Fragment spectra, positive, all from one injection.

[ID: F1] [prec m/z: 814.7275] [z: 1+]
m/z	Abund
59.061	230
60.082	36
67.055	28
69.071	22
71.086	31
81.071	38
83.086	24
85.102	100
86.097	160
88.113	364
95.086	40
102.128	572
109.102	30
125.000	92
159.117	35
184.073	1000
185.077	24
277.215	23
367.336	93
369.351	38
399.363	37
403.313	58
Fragments with one fitting formula: 102.128 C6H16N+, 88.113 C5H14N+, 86.097 C5H12N+, 85.102 C6H13+, 59.061 C2H7N2+. Observed at 674 s.

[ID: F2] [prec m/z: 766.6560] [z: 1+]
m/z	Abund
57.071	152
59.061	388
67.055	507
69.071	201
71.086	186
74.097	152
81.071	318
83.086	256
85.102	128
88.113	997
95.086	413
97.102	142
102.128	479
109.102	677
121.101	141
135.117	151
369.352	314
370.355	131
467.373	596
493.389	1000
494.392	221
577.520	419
Tentative composition C46H88NO7+. Likely class: Glycerolipids. This scan alone may not settle the call. Estimated probability 0.89. Observed at 674 s.
Annotated peaks: 57.071 C4H9+; 67.055 C5H7+; 69.071 C5H9+; 71.086 C5H11+; 81.071 C6H9+; 83.086 C6H11+; 85.102 C6H13+; 95.086 C7H11+; 97.102 C7H13+; 109.102 C8H13+; 121.101 C9H13+; 135.117 C10H15+; 369.352 C27H45+; 467.373 C28H51O5+; 493.389 C30H53O5+; 577.520 C37H69O4+

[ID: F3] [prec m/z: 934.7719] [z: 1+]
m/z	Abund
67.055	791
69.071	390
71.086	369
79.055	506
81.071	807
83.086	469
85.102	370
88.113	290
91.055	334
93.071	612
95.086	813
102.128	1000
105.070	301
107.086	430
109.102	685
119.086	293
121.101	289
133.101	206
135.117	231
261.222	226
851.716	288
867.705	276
Tentative composition C56H104NO9+. This ion alone may not settle the call. Estimated probability 0.58. Observed at 671 s.
Annotated peaks: 67.055 C5H7+; 69.071 C5H9+; 71.086 C5H11+; 79.055 C6H7+; 81.071 C6H9+; 83.086 C6H11+; 85.102 C6H13+; 88.113 C5H14N+; 91.055 C7H7+; 93.071 C7H9+; 95.086 C7H11+; 102.128 C6H16N+; 105.070 C8H9+; 107.086 C8H11+; 109.102 C8H13+; 119.086 C9H11+; 121.101 C9H13+; 133.101 C10H13+; 135.117 C10H15+; 261.222 C18H29O+; 851.716 C55H95O6+

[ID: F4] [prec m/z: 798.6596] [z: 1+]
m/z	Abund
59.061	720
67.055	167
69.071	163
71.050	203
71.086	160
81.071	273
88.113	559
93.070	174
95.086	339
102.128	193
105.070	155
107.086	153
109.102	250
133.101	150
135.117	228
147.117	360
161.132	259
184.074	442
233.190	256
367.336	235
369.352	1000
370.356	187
Fragments with one fitting formula: 161.132 C12H17+, 147.117 C11H15+, 135.117 C10H15+, 133.101 C10H13+, 109.102 C8H13+, 107.086 C8H11+, 105.070 C8H9+, 102.128 C6H16N+, 95.086 C7H11+, 93.070 C7H9+, 88.113 C5H14N+, 81.071 C6H9+, 71.086 C5H11+, 71.050 C4H7O+, 69.071 C5H9+, 67.055 C5H7+, 59.061 C2H7N2+. Observed at 667 s.

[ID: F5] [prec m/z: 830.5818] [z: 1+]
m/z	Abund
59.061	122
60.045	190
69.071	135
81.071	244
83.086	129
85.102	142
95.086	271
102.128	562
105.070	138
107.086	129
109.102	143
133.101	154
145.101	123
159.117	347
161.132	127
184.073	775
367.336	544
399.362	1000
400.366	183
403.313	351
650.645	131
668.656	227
Fragments with one fitting formula: 161.132 C12H17+, 159.117 C12H15+, 145.101 C11H13+, 133.101 C10H13+, 109.102 C8H13+, 107.086 C8H11+, 105.070 C8H9+, 102.128 C6H16N+, 95.086 C7H11+, 85.102 C6H13+, 83.086 C6H11+, 81.071 C6H9+, 69.071 C5H9+, 60.045 C2H6NO+, 59.061 C2H7N2+. Observed at 677 s.

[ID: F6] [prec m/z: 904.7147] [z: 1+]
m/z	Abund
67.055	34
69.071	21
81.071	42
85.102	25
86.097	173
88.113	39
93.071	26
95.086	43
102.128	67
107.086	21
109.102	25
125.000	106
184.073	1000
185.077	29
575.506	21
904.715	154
Ion C54H99NO7P+, likely [M+H]+ of C54H98NO7P; structure open. This scan alone may not settle the call. Estimated probability 0.81. Observed at 675 s.
Annotated peaks: 81.071 C6H9+; 86.097 C5H12N+; 95.086 C7H11+; 102.128 C6H16N+; 125.000 C2H6O4P+; 904.715 C54H99NO7P+ precursor

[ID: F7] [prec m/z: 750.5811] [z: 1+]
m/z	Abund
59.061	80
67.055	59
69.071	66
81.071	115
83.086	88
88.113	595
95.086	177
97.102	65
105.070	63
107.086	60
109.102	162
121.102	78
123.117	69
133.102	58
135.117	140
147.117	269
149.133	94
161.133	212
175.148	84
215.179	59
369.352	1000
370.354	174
Fragments with one fitting formula: 161.133 C12H17+, 149.133 C11H17+, 147.117 C11H15+, 135.117 C10H15+, 133.102 C10H13+, 123.117 C9H15+, 121.102 C9H13+, 109.102 C8H13+, 107.086 C8H11+, 105.070 C8H9+, 97.102 C7H13+, 95.086 C7H11+, 88.113 C5H14N+, 83.086 C6H11+, 81.071 C6H9+, 69.071 C5H9+, 67.055 C5H7+, 59.061 C2H7N2+. Formula candidates: C51H76NO3+, score 0.23. Observed at 668 s.

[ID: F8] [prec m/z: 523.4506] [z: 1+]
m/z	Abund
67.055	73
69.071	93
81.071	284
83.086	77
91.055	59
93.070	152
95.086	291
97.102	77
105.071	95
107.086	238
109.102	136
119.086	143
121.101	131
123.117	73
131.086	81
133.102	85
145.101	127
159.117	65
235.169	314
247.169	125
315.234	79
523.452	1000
Tentative composition C36H59O2+. This ion alone may not settle the call. Estimated probability 0.77. Observed at 666 s.
Annotated peaks: 67.055 C5H7+; 69.071 C5H9+; 81.071 C6H9+; 83.086 C6H11+; 91.055 C7H7+; 93.070 C7H9+; 95.086 C7H11+; 97.102 C7H13+; 105.071 C8H9+; 107.086 C8H11+; 109.102 C8H13+; 119.086 C9H11+; 121.101 C9H13+; 123.117 C9H15+; 131.086 C10H11+; 133.102 C10H13+; 145.101 C11H13+; 159.117 C12H15+; 235.169 C15H23O2+; 247.169 C16H23O2+; 315.234 C21H31O2+; 523.452 C36H59O2+ precursor

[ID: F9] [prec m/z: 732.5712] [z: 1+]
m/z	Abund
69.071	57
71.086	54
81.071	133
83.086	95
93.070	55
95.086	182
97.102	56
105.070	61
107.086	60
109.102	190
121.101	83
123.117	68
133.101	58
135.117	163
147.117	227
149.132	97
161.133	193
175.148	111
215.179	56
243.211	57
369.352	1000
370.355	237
Fragments with one fitting formula: 161.133 C12H17+, 149.132 C11H17+, 147.117 C11H15+, 135.117 C10H15+, 133.101 C10H13+, 123.117 C9H15+, 121.101 C9H13+, 109.102 C8H13+, 107.086 C8H11+, 105.070 C8H9+, 97.102 C7H13+, 95.086 C7H11+, 93.070 C7H9+, 83.086 C6H11+, 81.071 C6H9+, 71.086 C5H11+, 69.071 C5H9+. Observed at 671 s.

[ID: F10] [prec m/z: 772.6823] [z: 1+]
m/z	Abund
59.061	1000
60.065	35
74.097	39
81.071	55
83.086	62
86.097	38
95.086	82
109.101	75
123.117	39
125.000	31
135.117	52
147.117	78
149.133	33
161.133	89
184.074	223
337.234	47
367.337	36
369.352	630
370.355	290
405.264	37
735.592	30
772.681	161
Fragments with one fitting formula: 161.133 C12H17+, 147.117 C11H15+, 135.117 C10H15+, 109.101 C8H13+, 95.086 C7H11+, 83.086 C6H11+, 81.071 C6H9+, 59.061 C2H7N2+. Observed at 678 s.

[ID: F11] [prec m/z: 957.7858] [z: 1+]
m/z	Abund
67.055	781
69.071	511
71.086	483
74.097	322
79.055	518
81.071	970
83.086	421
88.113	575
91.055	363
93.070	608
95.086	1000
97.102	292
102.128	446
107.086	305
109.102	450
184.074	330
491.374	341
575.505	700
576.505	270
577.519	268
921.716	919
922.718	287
Fragments with one fitting formula: 109.102 C8H13+, 107.086 C8H11+, 102.128 C6H16N+, 97.102 C7H13+, 95.086 C7H11+, 93.070 C7H9+, 91.055 C7H7+, 88.113 C5H14N+, 83.086 C6H11+, 81.071 C6H9+, 79.055 C6H7+, 74.097 C4H12N+, 71.086 C5H11+, 69.071 C5H9+, 67.055 C5H7+. Possible markers: 91.055 (benzyl or tropylium). Observed at 674 s.

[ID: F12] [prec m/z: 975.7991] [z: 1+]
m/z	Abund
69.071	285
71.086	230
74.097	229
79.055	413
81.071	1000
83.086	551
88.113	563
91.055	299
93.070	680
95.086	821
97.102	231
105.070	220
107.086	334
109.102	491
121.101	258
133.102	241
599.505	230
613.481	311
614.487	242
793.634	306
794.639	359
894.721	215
Fragments with one fitting formula: 133.102 C10H13+, 121.101 C9H13+, 109.102 C8H13+, 107.086 C8H11+, 105.070 C8H9+, 97.102 C7H13+, 95.086 C7H11+, 93.070 C7H9+, 91.055 C7H7+, 88.113 C5H14N+, 83.086 C6H11+, 81.071 C6H9+, 79.055 C6H7+, 74.097 C4H12N+, 71.086 C5H11+, 69.071 C5H9+. Possible markers: 91.055 (benzyl or tropylium). Observed at 669 s.

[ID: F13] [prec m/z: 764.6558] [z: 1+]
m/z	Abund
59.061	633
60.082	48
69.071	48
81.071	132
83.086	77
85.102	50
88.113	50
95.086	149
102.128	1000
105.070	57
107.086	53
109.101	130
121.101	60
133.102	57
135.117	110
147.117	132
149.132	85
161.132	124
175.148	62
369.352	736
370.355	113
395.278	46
Fragments with one fitting formula: 147.117 C11H15+, 135.117 C10H15+, 133.102 C10H13+, 121.101 C9H13+, 109.101 C8H13+, 107.086 C8H11+, 105.070 C8H9+, 102.128 C6H16N+, 95.086 C7H11+, 85.102 C6H13+, 83.086 C6H11+, 81.071 C6H9+, 59.061 C2H7N2+. Observed at 677 s.

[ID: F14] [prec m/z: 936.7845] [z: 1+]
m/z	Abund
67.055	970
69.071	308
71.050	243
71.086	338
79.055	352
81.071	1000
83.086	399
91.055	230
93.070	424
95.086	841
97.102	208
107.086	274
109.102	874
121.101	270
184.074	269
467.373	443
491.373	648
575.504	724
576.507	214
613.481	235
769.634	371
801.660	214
Fragments with one fitting formula: 121.101 C9H13+, 109.102 C8H13+, 107.086 C8H11+, 97.102 C7H13+, 95.086 C7H11+, 93.070 C7H9+, 91.055 C7H7+, 83.086 C6H11+, 81.071 C6H9+, 79.055 C6H7+, 71.086 C5H11+, 71.050 C4H7O+, 69.071 C5H9+, 67.055 C5H7+. Possible markers: 91.055 (benzyl or tropylium). Observed at 667 s.

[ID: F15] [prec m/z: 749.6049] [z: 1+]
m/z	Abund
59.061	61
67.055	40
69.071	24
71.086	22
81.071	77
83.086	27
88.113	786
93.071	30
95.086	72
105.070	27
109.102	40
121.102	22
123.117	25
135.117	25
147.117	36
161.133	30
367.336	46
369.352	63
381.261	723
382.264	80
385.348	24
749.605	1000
Tentative composition C47H82NaO5+. This ion alone may not settle the call. Observed at 677 s.

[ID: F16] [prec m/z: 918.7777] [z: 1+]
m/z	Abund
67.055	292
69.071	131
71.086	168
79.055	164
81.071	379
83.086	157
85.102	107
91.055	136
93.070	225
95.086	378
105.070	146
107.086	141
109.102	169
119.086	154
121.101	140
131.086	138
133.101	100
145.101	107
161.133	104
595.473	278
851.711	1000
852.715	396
Fragments with one fitting formula: 161.133 C12H17+, 145.101 C11H13+, 133.101 C10H13+, 131.086 C10H11+, 121.101 C9H13+, 119.086 C9H11+, 109.102 C8H13+, 107.086 C8H11+, 105.070 C8H9+, 95.086 C7H11+, 93.070 C7H9+, 91.055 C7H7+, 85.102 C6H13+, 83.086 C6H11+, 81.071 C6H9+, 79.055 C6H7+, 71.086 C5H11+, 69.071 C5H9+, 67.055 C5H7+. Observed at 671 s.

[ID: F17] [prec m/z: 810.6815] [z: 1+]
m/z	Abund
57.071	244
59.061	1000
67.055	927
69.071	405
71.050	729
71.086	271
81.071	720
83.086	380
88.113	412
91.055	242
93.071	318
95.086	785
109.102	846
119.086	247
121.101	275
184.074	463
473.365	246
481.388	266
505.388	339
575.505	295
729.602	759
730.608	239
Fragments with one fitting formula: 121.101 C9H13+, 119.086 C9H11+, 109.102 C8H13+, 95.086 C7H11+, 93.071 C7H9+, 91.055 C7H7+, 88.113 C5H14N+, 83.086 C6H11+, 81.071 C6H9+, 71.086 C5H11+, 71.050 C4H7O+, 69.071 C5H9+, 67.055 C5H7+, 59.061 C2H7N2+, 57.071 C4H9+. Possible markers: 91.055 (benzyl or tropylium). Observed at 674 s.

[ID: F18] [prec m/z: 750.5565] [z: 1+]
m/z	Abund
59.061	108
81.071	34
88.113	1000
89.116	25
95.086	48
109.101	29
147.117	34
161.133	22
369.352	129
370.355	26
Fragments with one fitting formula: 88.113 C5H14N+, 59.061 C2H7N2+. Observed at 671 s.

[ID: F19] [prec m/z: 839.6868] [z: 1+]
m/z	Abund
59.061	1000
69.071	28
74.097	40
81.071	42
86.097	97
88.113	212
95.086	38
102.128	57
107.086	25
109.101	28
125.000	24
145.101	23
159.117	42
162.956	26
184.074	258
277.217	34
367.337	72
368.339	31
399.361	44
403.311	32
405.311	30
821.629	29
Fragments with one fitting formula: 102.128 C6H16N+, 88.113 C5H14N+, 86.097 C5H12N+, 59.061 C2H7N2+. Observed at 668 s.

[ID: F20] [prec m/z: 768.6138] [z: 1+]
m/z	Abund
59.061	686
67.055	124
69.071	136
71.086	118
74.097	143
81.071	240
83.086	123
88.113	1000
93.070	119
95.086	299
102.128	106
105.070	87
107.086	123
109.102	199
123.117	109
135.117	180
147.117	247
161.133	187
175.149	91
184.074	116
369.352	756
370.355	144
Tentative composition C48H82NO6+. Estimated probability 0.54. Observed at 671 s.
Annotated peaks: 67.055 C5H7+; 69.071 C5H9+; 71.086 C5H11+; 81.071 C6H9+; 83.086 C6H11+; 93.070 C7H9+; 95.086 C7H11+; 105.070 C8H9+; 107.086 C8H11+; 109.102 C8H13+; 123.117 C9H15+; 135.117 C10H15+; 147.117 C11H15+; 161.133 C12H17+; 175.149 C13H19+; 369.352 C27H45+

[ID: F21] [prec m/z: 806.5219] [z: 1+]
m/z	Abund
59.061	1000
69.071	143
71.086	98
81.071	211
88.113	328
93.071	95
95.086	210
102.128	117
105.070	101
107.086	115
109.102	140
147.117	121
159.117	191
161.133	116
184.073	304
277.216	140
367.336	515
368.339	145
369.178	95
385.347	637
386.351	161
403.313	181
Fragments with one fitting formula: 161.133 C12H17+, 159.117 C12H15+, 147.117 C11H15+, 109.102 C8H13+, 107.086 C8H11+, 105.070 C8H9+, 102.128 C6H16N+, 95.086 C7H11+, 93.071 C7H9+, 88.113 C5H14N+, 81.071 C6H9+, 71.086 C5H11+, 69.071 C5H9+, 59.061 C2H7N2+. Observed at 672 s.

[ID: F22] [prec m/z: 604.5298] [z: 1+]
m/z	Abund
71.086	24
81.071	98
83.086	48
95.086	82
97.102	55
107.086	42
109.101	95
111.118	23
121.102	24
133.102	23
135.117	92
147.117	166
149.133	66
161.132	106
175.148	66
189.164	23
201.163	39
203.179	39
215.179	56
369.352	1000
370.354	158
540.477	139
Ion C38H70NO4+, likely [M+NH4]+ of C38H66O4; structure open. Likely class: Steroids and steroid derivatives. Estimated probability 0.86. Observed at 669 s.
Annotated peaks: 81.071 C6H9+; 83.086 C6H11+; 95.086 C7H11+; 97.102 C7H13+; 107.086 C8H11+; 109.101 C8H13+; 135.117 C10H15+; 147.117 C11H15+; 149.133 C11H17+; 161.132 C12H17+; 175.148 C13H19+; 215.179 C16H23+; 369.352 C27H45+; 540.477 C36H62NO2+

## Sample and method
Sample origin: Homo sapiens
Extract: chloroform/methanol (2:1)
Material: plasma
Project: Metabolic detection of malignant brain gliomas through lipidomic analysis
Keywords: Malignant brain gliomas, Lipidomics
